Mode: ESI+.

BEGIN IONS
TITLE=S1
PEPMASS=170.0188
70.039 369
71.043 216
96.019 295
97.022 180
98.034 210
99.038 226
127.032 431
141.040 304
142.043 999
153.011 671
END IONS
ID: Tentative composition C5H4N3O4+. May be an in-source fragment. Much of the strong signal is not assigned to this ion. Eluted at 2.3 min.

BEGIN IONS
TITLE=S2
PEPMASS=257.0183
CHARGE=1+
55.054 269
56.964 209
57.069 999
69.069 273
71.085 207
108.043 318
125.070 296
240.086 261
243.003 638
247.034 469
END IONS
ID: By mass alone: 55.054 C4H7+. Eluted at 2.3 min.

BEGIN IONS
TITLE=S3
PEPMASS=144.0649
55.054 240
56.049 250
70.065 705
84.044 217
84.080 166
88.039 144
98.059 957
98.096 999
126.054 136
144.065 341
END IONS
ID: Ion formula C6H10NO3+; adduct and structure open. Eluted at 2.3 min.
Peak assignments: m/z 55.054 C4H7+ loss of C2H3NO3; m/z 56.049 C3H6N+ loss of C3H4O3; m/z 70.065 C4H8N+ loss of C2H2O3; m/z 84.044 C4H6NO+ loss of C2H4O2; m/z 88.039 C3H6NO2+ loss of C3H4O; m/z 98.059 C5H8NO+ loss of CH2O2; m/z 126.054 C6H8NO2+ loss of H2O; m/z 144.065 C6H10NO3+ (precursor)

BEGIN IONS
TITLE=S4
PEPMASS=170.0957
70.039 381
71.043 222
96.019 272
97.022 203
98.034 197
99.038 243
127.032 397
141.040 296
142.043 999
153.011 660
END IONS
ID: Ion formula C12H12N+; adduct and structure open. Much of the strong signal is not assigned to this ion. Eluted at 2.3 min.

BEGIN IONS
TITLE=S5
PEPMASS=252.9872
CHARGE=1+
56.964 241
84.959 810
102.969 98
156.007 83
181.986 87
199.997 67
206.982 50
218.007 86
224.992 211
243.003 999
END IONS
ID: Probably not a sample metabolite as such: calcium adduct ion, CaC6H5N4O5+. Eluted at 2.4 min.

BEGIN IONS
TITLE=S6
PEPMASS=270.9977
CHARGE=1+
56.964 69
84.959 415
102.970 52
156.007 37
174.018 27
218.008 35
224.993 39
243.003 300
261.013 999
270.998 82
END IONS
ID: Probably not a sample metabolite as such: calcium adduct ion, CaC6H7N4O6+. Eluted at 2.4 min.

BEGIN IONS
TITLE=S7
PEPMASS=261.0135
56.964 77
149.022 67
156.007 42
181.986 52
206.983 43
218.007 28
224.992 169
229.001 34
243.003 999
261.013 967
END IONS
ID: Reads as metal adduct ion. Eluted at 2.4 min.

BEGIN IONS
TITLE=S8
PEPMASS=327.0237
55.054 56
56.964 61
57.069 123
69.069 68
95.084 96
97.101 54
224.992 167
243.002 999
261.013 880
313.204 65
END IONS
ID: By mass alone: 97.101 C7H13+, 95.084 C7H11+, 69.069 C5H9+, 57.069 C4H9+, 55.054 C4H7+. Eluted at 2.4 min.

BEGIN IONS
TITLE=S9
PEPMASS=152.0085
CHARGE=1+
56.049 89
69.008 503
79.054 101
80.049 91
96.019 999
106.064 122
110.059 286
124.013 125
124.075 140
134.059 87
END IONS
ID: Tentative composition C5H2N3O3+. This ion alone may not settle the call. Eluted at 2.4 min.
Peak assignments: m/z 69.008 C2HN2O+ loss of C3HNO2; m/z 96.019 C3H2N3O+ loss of C2O2; m/z 124.013 C4H2N3O2+ loss of CO

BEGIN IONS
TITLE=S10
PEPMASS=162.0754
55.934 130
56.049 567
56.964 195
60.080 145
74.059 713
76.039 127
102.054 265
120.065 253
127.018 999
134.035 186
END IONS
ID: C6H12NO4+; most likely C6H11NO4 as [M+H]+. No structure assigned. Class: Carboxylic acids and derivatives. Eluted at 2.4 min.
Peak assignments: m/z 56.049 C3H6N+; m/z 60.080 C3H10N+; m/z 74.059 C3H8NO+ loss of C3H4O3; m/z 76.039 C2H6NO2+ loss of C4H6O2; m/z 102.054 C4H8NO2+ loss of C2H4O2; m/z 120.065 C4H10NO3+ loss of C2H2O
Possible structures for C6H11NO4 [M+H]+ (probability): N-acetyl-threonine, CC(=O)NC(C(=O)O)C(C)O: 0.10; something else: 0.90

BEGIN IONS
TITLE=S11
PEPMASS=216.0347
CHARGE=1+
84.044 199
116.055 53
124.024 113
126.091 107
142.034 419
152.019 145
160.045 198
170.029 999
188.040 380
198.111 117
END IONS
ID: Precursor loses CO to 188.040, CH2O2 to 170.029, CH2O2 + H2O to 152.019, C2H2O3 to 142.034. Eluted at 2.5 min.

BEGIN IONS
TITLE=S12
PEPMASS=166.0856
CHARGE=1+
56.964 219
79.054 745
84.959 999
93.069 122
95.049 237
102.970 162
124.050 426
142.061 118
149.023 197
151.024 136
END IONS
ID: Tentative composition C9H12NO2+. Much of the strong signal is not assigned to this ion. Eluted at 2.6 min.

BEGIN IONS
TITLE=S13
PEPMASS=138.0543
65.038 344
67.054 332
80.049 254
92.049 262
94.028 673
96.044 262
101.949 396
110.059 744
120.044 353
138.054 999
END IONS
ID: [M+H-H2O]+ of C7H9NO3; a weak lead is 1-(2-hydroxyethyl)pyrrole-2-carboxylic acid, O=C(O)c1cccn1CCO or something close to it. Eluted at 2.6 min.
Peak assignments: m/z 65.038 C5H5+ loss of C2H3NO2; m/z 67.054 C5H7+ loss of C2HNO2; m/z 80.049 C5H6N+ loss of C2H2O2; m/z 92.049 C6H6N+ loss of CH2O2; m/z 94.028 C5H4NO+ loss of C2H4O; m/z 96.044 C5H6NO+ loss of C2H2O; m/z 110.059 C6H8NO+ loss of CO; m/z 120.044 C7H6NO+ loss of H2O; m/z 138.054 C7H8NO2+ (precursor)
Possible structures (probability): 1-(2-hydroxyethyl)pyrrole-2-carboxylic acid, O=C(O)c1cccn1CCO as [M+H-H2O]+: 0.27; 4,5-dihydro-1H-pyrano[3,4-b]pyrrol-7-one, O=C1OCCc2cc[nH]c21 as [M+H]+: 0.03; something else: 0.70

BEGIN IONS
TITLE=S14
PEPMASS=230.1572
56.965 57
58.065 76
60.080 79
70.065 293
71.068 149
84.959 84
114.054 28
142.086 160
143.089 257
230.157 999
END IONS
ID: Tentatively Tmap, CC(C(=O)N1CCCC1C(=O)[O-])[N+](C)(C)C (C11H21N2O3, [M]+). The selected precursor is its M+1 isotope peak. Eluted at 2.7 min.

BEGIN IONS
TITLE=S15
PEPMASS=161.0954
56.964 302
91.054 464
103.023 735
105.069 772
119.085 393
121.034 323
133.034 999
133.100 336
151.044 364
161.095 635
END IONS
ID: Ion formula C11H13O+; adduct and structure open. Eluted at 2.8 min.

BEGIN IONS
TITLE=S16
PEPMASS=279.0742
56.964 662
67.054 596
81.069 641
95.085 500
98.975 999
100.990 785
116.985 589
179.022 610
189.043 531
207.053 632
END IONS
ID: Probably not a sample metabolite as such: calcium adduct ion, CaC9H19O7+. Eluted at 3.0 min.

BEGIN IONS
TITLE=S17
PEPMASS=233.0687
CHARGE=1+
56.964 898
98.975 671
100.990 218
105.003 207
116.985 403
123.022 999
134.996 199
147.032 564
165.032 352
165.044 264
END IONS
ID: Probably not a sample metabolite as such: calcium adduct ion, CaC8H17O5+. Eluted at 3.0 min.

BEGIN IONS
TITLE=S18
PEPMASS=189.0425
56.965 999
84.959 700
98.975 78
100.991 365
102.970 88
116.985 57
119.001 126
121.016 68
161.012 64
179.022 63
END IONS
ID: Probably not a sample metabolite as such: calcium adduct ion, CaC6H13O4+. Eluted at 3.0 min.

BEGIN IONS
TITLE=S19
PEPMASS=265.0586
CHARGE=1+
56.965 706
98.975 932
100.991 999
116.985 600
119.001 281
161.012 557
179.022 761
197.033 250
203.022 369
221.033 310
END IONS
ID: Probably not a sample metabolite as such: calcium adduct ion, CaC8H17O7+. Eluted at 3.0 min.

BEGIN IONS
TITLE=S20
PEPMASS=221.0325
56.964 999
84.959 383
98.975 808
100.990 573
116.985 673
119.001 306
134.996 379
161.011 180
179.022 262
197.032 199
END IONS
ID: Probably not a sample metabolite as such: calcium adduct ion, CaC6H13O6+. Eluted at 3.0 min.

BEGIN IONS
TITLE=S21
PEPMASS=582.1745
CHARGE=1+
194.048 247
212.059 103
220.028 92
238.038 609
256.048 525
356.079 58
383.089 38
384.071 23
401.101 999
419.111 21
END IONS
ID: Unassigned. Eluted at 3.0 min.

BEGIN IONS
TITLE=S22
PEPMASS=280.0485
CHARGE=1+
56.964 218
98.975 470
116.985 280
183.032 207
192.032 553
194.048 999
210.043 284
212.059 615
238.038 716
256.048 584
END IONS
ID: Probably not a sample metabolite as such: calcium adduct ion, CaC11H14NO5+. Eluted at 3.1 min.

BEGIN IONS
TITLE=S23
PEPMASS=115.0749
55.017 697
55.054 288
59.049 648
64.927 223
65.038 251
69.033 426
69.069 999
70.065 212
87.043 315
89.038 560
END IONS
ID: Precursor loses C2H4 to 87.043, CH2O2 to 69.069, C2H6O to 69.033, C2H4O2 to 55.054. By mass alone: 87.043 C4H7O2+, 70.065 C4H8N+, 69.069 C5H9+, 69.033 C4H5O+, 59.049 C3H7O+, 55.054 C4H7+, 55.017 C3H3O+. Often a marker: 70.065 (proline immonium); isomers are possible. Eluted at 3.1 min.

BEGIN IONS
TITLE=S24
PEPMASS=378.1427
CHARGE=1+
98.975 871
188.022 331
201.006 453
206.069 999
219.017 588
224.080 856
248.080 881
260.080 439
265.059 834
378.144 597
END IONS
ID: Reads as metal adduct ion. Eluted at 3.2 min.

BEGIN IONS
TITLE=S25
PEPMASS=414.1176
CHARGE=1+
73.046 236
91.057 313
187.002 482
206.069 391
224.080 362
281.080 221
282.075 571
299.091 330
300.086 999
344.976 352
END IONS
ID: Formula candidates: C16H25NNaO8S+ 0.10. Precursor loses C5H8O4 to 282.075. Eluted at 3.2 min.

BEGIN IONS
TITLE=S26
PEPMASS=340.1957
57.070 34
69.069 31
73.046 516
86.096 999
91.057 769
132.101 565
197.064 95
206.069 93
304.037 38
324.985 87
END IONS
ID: By mass alone: 132.101 C6H14NO2+, 86.096 C5H12N+. Often a marker: 86.096 (leucine or isoleucine immonium); isomers are possible. Eluted at 3.3 min.

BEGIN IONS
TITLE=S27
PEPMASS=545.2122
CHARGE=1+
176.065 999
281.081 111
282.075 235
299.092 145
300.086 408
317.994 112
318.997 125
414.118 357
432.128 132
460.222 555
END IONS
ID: No annotation. Eluted at 3.3 min.

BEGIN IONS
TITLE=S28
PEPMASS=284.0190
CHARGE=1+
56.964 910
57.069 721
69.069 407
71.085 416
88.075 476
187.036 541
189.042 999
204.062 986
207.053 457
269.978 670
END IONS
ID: Ion formula C9H11NNaO6S+; adduct and structure open. This ion alone may not settle the call. Eluted at 3.3 min.

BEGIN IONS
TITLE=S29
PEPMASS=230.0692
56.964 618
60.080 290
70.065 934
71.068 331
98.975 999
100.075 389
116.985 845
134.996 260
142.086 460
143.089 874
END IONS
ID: Probably not a sample metabolite as such: calcium adduct ion, CaC8H16NO4+. Eluted at 3.3 min.

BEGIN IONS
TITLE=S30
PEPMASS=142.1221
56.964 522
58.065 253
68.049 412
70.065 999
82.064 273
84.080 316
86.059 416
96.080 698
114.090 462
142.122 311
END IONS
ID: C8H16NO+; most likely C8H15NO as [M+H]+. No structure assigned. Eluted at 3.4 min.
Peak assignments: m/z 58.065 C3H8N+ loss of C5H8O; m/z 68.049 C4H6N+ loss of C4H10O; m/z 70.065 C4H8N+ loss of C4H8O; m/z 82.064 C5H8N+ loss of C3H8O; m/z 84.080 C5H10N+ loss of C3H6O; m/z 86.059 C4H8NO+ loss of C4H8; m/z 96.080 C6H10N+ loss of C2H6O; m/z 114.090 C6H12NO+ loss of C2H4; m/z 142.122 C8H16NO+ (precursor)

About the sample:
Organism or sample type: Homo sapiens
Acquired on: Orbitrap Fusion Lumos
Material: plasma (NIST SRM 1950)
Extract: cold ethanol protein precipitation
Method: C18 HSS T3, positive mode
Dataset: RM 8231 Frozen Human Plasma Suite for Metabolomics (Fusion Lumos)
